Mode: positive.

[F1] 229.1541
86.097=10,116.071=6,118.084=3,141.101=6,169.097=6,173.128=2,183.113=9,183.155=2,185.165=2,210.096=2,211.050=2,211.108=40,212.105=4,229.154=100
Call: Tentative composition C11H21N2O3+. Eluted at 47 s.

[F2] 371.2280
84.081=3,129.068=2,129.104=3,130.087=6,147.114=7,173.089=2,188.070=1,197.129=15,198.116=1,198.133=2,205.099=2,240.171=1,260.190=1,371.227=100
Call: Tentative composition C17H31N4O5+. This scan alone may not settle the call. Confidence 0.80. Eluted at 56 s.
Peak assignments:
371.227 = C17H31N4O5+ precursor
240.171 = C12H22N3O2+ loss of C5H9NO3
197.129 = C10H17N2O2+ loss of C7H14N2O3
188.070 = C11H10NO2+ loss of C6H21N3O3
147.114 = C6H15N2O2+
130.087 = C6H12NO2+
129.104 = C6H13N2O+
129.068 = C10H9+
84.081 = C5H10N+

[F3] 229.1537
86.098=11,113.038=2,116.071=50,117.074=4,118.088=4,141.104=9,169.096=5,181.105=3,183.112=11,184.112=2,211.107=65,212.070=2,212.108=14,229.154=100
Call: Composition C11H21N2O3+; not identified further. This scan alone may not settle the call. Eluted at 58 s.

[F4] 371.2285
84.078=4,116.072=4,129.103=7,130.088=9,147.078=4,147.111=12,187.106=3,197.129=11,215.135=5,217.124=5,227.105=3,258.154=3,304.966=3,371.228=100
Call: Tentative composition C17H31N4O5+. This scan alone may not settle the call. Confidence 0.76. Eluted at 59 s.
Peak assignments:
371.228 = C17H31N4O5+ precursor
217.124 = C14H17O2+ loss of C3H14N4O3
197.129 = C10H17N2O2+ loss of C7H14N2O3
187.106 = C8H15N2O3+ loss of C9H16N2O2
147.111 = C6H15N2O2+
147.078 = C5H11N2O3+
129.103 = C6H13N2O+
116.072 = C5H10NO2+

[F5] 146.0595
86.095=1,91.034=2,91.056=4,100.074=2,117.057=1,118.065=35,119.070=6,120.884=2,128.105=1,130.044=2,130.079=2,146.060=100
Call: Composition C9H8NO+; not identified further. This scan alone may not settle the call. Confidence 0.98. Eluted at 63 s.
Peak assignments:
146.060 = C9H8NO+ precursor
118.065 = C8H8N+ loss of CO
91.056 = C7H7+ loss of C2HNO

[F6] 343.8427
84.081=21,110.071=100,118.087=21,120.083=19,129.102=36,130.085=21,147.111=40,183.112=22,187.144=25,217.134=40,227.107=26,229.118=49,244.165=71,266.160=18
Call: Small ions: 118.087 C5H12NO2+, 84.081 C5H10N+. Formula: undetermined. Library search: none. Eluted at 69 s.

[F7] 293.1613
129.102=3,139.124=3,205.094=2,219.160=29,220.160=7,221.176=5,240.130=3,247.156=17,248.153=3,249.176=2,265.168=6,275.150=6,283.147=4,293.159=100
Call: Tentative composition C14H21N4O3+. Confidence 0.78. Eluted at 70 s.
Peak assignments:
293.159 = C14H21N4O3+ precursor
275.150 = C14H19N4O2+ loss of H2O
265.168 = C13H21N4O2+ loss of CO
247.156 = C13H19N4O+ loss of CH2O2
221.176 = C12H21N4+ loss of C2O3
219.160 = C12H19N4+ loss of C2H2O3
139.124 = C8H15N2+ loss of C6H6N2O3
129.102 = C6H13N2O+ loss of C8H8N2O2

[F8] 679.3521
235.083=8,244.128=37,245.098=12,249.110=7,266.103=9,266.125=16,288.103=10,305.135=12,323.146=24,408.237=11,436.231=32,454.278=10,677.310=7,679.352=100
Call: Likely formula C29H46N10O9 ([M+H]+, ion C29H47N10O9+). Likely class: Polypeptides. This scan alone may not settle the call. Confidence 0.85. Eluted at 74 s.
Structure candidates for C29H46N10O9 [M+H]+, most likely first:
CC(C)CC(NC(=O)CNC(=O)C(CCC(N)=O)NC(=O)C(N)Cc1cnc[nH]1)C(=O)N1CCCC1C(=O)NC(CCC(N)=O)C(=O)O, p=12%
CCC(C)C(NC(=O)CNC(=O)C(CCC(N)=O)NC(=O)C(N)Cc1cnc[nH]1)C(=O)N1CCCC1C(=O)NC(CCC(N)=O)C(=O)O (in silico), p=3%
not listed, p=85%

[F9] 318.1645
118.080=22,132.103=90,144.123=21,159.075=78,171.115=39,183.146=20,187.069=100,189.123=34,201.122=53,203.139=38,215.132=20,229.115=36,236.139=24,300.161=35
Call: Tentative composition C13H24N3O6+. This scan alone may not settle the call. Confidence 0.77. Eluted at 74 s.
Peak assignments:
236.139 = C12H18N3O2+ loss of CH6O4
229.115 = C10H17N2O4+ loss of C3H7NO2
203.139 = C9H19N2O3+ loss of C4H5NO3
201.122 = C9H17N2O3+ loss of C4H7NO3
189.123 = C8H17N2O3+ loss of C5H7NO3
187.069 = C7H11N2O4+ loss of C6H13NO2
159.075 = C6H11N2O3+ loss of C7H13NO3
132.103 = C6H14NO2+ loss of C7H10N2O4
Structure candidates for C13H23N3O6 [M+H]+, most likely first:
Glu-Gly-Ile, CCC(C)C(NC(=O)CNC(=O)C(N)CCC(=O)O)C(=O)O, p=12%
Glu-Gly-Leu, CC(C)CC(NC(=O)CNC(=O)C(N)CCC(=O)O)C(=O)O, p=4%
not listed, p=84%

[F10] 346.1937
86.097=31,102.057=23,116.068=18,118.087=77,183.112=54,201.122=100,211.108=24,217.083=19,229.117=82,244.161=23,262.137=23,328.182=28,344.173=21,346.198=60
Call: Tentatively Glu-Val-Val, CC(C)C(NC(=O)C(NC(=O)C(N)CCC(=O)O)C(C)C)C(=O)O or a related isomer (C15H27N3O6, [M+H]+). Confidence 0.50. Eluted at 75 s.
Peak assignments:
346.198 = C15H28N3O6+ precursor
262.137 = C10H20N3O5+ loss of C5H8O
229.117 = C10H17N2O4+ loss of C5H11NO2
211.108 = C10H15N2O3+ loss of C5H13NO3
201.122 = C9H17N2O3+ loss of C6H11NO3
183.112 = C9H15N2O2+ loss of C6H13NO4
118.087 = C5H12NO2+
102.057 = C4H8NO2+
86.097 = C5H12N+
Structure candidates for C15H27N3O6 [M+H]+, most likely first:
Glu-Val-Val, CC(C)C(NC(=O)C(NC(=O)C(N)CCC(=O)O)C(C)C)C(=O)O, p=36%
not listed, p=64%

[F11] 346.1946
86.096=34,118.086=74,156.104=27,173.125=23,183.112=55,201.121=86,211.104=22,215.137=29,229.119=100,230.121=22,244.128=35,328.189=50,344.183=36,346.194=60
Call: Tentatively Glu-Val-Val, CC(C)C(NC(=O)C(NC(=O)C(N)CCC(=O)O)C(C)C)C(=O)O or a related isomer (C15H27N3O6, [M+H]+). Confidence 0.50. Eluted at 76 s.
Peak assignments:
346.194 = C15H28N3O6+ precursor
328.189 = C15H26N3O5+ loss of H2O
244.128 = C10H18N3O4+ loss of C5H10O2
229.119 = C10H17N2O4+ loss of C5H11NO2
215.137 = C10H19N2O3+ loss of C5H9NO3
201.121 = C9H17N2O3+ loss of C6H11NO3
183.112 = C9H15N2O2+ loss of C6H13NO4
118.086 = C5H12NO2+
86.096 = C5H12N+
Structure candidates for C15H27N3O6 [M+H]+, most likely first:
Glu-Val-Val, CC(C)C(NC(=O)C(NC(=O)C(N)CCC(=O)O)C(C)C)C(=O)O, p=36%
not listed, p=64%

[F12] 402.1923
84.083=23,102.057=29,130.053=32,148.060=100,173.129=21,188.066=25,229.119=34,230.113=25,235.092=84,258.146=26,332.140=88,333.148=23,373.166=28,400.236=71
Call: Small ions: 102.057 C4H8NO2+. Formula: undetermined. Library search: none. Eluted at 77 s.

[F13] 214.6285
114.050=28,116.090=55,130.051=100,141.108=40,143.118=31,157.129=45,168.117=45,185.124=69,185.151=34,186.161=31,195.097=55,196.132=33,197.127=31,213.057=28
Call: Formula: undetermined. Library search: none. Eluted at 78 s.

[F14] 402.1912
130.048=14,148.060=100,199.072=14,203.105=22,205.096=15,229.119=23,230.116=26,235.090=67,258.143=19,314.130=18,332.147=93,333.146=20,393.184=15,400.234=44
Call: Formula: undetermined. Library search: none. Eluted at 78 s.

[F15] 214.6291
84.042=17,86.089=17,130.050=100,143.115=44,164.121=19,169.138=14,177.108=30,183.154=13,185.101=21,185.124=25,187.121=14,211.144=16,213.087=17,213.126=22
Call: Formula: undetermined. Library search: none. Eluted at 79 s.

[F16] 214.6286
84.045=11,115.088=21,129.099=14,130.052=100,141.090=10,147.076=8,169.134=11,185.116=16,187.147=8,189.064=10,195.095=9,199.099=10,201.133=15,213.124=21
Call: Formula: undetermined. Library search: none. Eluted at 80 s.

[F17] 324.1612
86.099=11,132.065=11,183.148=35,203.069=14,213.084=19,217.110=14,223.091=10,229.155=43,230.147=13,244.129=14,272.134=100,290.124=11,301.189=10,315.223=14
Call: Small ions: 132.065 C5H10NO3+. Formula: undetermined. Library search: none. Eluted at 81 s.

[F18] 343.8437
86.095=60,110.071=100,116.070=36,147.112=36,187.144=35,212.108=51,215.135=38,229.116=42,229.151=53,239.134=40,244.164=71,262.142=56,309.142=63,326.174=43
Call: Small ions: 116.070 C5H10NO2+, 86.095 C5H12N+. Formula: undetermined. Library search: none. Eluted at 86 s.

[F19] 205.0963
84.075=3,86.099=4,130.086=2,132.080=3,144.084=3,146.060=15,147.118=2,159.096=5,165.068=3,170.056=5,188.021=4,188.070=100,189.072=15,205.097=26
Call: [M+H]+ of C11H12N2O2, probably Tryptophan, NC(Cc1c[nH]c2ccccc12)C(=O)O. Likely class: Indoles and derivatives. Confidence 0.81. Eluted at 89 s.
Peak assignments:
205.097 = C11H13N2O2+ precursor
188.070 = C11H10NO2+ loss of NH3
146.060 = C9H8NO+ loss of C2H5NO
Structure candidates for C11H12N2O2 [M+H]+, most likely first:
Tryptophan, NC(Cc1c[nH]c2ccccc12)C(=O)O, p=81%
not listed, p=19%

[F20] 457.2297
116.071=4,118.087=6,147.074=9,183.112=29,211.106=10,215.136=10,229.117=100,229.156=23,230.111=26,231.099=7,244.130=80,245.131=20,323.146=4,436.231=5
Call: Tentative composition C20H33N4O8+. This ion alone may not settle the call. Confidence 0.73. Eluted at 89 s.
Peak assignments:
230.111 = C9H16N3O4+
229.117 = C10H17N2O4+
183.112 = C9H15N2O2+
118.087 = C5H12NO2+
116.071 = C5H10NO2+

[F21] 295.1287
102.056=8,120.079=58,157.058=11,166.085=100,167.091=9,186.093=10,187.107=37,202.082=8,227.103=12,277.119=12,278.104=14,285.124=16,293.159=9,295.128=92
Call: [M+H]+ of C14H18N2O5, probably Glutamylphenylalanine, NC(CCC(=O)NC(Cc1ccccc1)C(=O)O)C(=O)O. Likely class: Carboxylic acids and derivatives. Confidence 0.78. Eluted at 90 s.
Peak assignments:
295.128 = C14H19N2O5+ precursor
278.104 = C14H16NO5+ loss of NH3
277.119 = C14H17N2O4+ loss of H2O
227.103 = C10H15N2O4+ loss of C4H4O
187.107 = C8H15N2O3+ loss of C6H4O2
186.093 = C12H12NO+ loss of C2H7NO4
166.085 = C9H12NO2+ (piece *NC(Cc1ccccc1)C(=O)O)
120.079 = C8H10N+ phenylalanine immonium
102.056 = C4H8NO2+ (piece *CCC(N)C(=O)O)
Structure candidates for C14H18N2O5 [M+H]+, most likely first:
Glutamylphenylalanine, NC(CCC(=O)NC(Cc1ccccc1)C(=O)O)C(=O)O, p=78%
4-amino-4-[(1-carboxy-2-phenylethyl)carbamoyl]butanoic acid, NC(CCC(=O)O)C(=O)NC(Cc1ccccc1)C(=O)O, p=4%
not listed, p=18%

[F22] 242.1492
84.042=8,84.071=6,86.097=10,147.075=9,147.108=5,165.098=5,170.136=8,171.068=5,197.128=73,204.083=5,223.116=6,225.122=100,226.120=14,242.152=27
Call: Likely formula C11H19N3O3 ([M+H]+, ion C11H20N3O3+). Confidence 0.74. Eluted at 90 s.
Peak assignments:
242.152 = C11H20N3O3+ precursor
226.120 = C10H16N3O3+ loss of CH4
225.122 = C11H17N2O3+ loss of NH3
197.128 = C10H17N2O2+ loss of CH3NO
147.075 = C5H11N2O3+ loss of C6H9N
86.097 = C5H12N+ loss of C6H8N2O3

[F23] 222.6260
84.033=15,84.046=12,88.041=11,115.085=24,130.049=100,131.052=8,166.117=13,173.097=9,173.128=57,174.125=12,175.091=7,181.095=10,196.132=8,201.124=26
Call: Formula: undetermined. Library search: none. Eluted at 91 s.

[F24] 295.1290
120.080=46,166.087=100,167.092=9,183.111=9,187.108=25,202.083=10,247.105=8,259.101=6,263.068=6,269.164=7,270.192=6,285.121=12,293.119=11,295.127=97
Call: Likely formula C14H18N2O5 ([M+H]+, ion C14H19N2O5+). Confidence 0.86. Eluted at 92 s.
Peak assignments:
295.127 = C14H19N2O5+ precursor
247.105 = C13H15N2O3+ loss of CH4O2
187.108 = C8H15N2O3+ loss of C6H4O2
183.111 = C9H15N2O2+ loss of C5H4O3
166.087 = C9H12NO2+ loss of C5H7NO3
120.080 = C8H10N+ loss of C6H9NO5
Structure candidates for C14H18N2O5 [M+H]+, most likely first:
Glutamylphenylalanine, NC(CCC(=O)NC(Cc1ccccc1)C(=O)O)C(=O)O, p=26%
4-amino-4-[(1-carboxy-2-phenylethyl)carbamoyl]butanoic acid, NC(CCC(=O)O)C(=O)NC(Cc1ccccc1)C(=O)O, p=3%
not listed, p=71%

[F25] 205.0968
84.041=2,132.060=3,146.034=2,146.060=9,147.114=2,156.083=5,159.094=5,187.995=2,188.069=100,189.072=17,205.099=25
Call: [M+H]+ of C11H12N2O2, probably Tryptophan, NC(Cc1c[nH]c2ccccc12)C(=O)O. This scan alone may not settle the call. Confidence 0.72. Eluted at 92 s.
Peak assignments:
205.099 = C11H13N2O2+ precursor
188.069 = C11H10NO2+ loss of NH3
146.060 = C9H8NO+ loss of C2H5NO
Structure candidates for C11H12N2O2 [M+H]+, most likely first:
Tryptophan, NC(Cc1c[nH]c2ccccc12)C(=O)O, p=72%
not listed, p=28%

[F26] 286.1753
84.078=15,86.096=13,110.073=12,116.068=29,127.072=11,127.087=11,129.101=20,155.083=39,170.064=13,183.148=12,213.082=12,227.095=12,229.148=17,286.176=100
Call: Likely formula C13H23N3O4 ([M+H]+, ion C13H24N3O4+). This scan alone may not settle the call. Confidence 0.74. Eluted at 92 s.
Peak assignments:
286.176 = C13H24N3O4+ precursor
183.148 = C10H19N2O+ loss of C3H5NO3
155.083 = C7H11N2O2+ loss of C6H13NO2
129.101 = C6H13N2O+ loss of C7H11NO3
127.087 = C6H11N2O+ loss of C7H13NO3
86.096 = C5H12N+
Structure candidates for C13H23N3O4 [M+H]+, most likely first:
CC(C)CC(N)C(=O)NCC(=O)N1CCCC1C(=O)O, p=31%
Ile-Gly-Pro, CCC(C)C(N)C(=O)NCC(=O)N1CCCC1C(=O)O, p=20%
not listed, p=49%

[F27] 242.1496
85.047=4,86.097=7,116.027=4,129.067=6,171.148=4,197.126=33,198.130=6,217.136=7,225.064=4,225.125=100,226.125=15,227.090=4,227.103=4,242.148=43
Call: Tentative composition C11H20N3O3+. This scan alone may not settle the call. Confidence 0.84. Eluted at 92 s.
Peak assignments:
242.148 = C11H20N3O3+ precursor
225.125 = C11H17N2O3+ loss of NH3
129.067 = C5H9N2O2+ loss of C6H11NO
86.097 = C5H12N+ loss of C6H8N2O3

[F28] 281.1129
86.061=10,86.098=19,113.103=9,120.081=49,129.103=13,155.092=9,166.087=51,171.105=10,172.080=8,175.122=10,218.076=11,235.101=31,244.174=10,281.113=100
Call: Tentatively Asp-Phe, NC(CC(=O)O)C(=O)NC(Cc1ccccc1)C(=O)O or a related isomer (C13H16N2O5, [M+H]+). Confidence 0.69. Eluted at 92 s.
Peak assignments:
281.113 = C13H17N2O5+ precursor
175.122 = C11H15N2+ loss of C2H2O5
166.087 = C9H12NO2+ loss of C4H5NO3
129.103 = C6H13N2O+ loss of C7H4O4
120.081 = C8H10N+ loss of C5H7NO5
86.098 = C5H12N+ loss of C8H5NO5
86.061 = C4H8NO+ loss of C9H9NO4
Structure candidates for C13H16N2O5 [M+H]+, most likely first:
Asp-Phe, NC(CC(=O)O)C(=O)NC(Cc1ccccc1)C(=O)O, p=35%
H-phe-asp-oh, NC(Cc1ccccc1)C(=O)NC(CC(=O)O)C(=O)O, p=11%
beta-aspartyl-phenylalanine, NC(CC(=O)NC(Cc1ccccc1)C(=O)O)C(=O)O, p=11%
not listed, p=43%

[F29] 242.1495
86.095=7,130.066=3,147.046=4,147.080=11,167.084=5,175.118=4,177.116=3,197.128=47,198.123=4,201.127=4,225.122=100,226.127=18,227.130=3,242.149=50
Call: Tentatively CC(C)CC1NC(=O)C(CCC(N)=O)NC1=O or a related isomer (C11H19N3O3, [M+H]+). Likely class: Carboxylic acids and derivatives. Confidence 0.69. Eluted at 93 s.
Peak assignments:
242.149 = C11H20N3O3+ precursor
225.122 = C11H17N2O3+ loss of NH3
197.128 = C10H17N2O2+ loss of CH3NO
147.080 = C10H11O+ loss of CH9N3O2
86.095 = C5H12N+ loss of C6H8N2O3
Structure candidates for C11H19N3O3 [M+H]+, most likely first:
CC(C)CC1NC(=O)C(CCC(N)=O)NC1=O, p=69%
not listed, p=31%

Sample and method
Organism or sample type: Staphylococcus epidermidis
Mass spectrometer: maXis
Preparation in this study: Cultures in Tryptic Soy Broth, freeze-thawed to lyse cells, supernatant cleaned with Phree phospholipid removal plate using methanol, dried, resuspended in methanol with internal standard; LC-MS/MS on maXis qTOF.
Sample metadata: medium: Tryptic Soy Broth; setting: healthy human skin isolate; material: bacterial culture supernatant extract; extract: methanol
Project: Staphylococcus healthy skin isolates
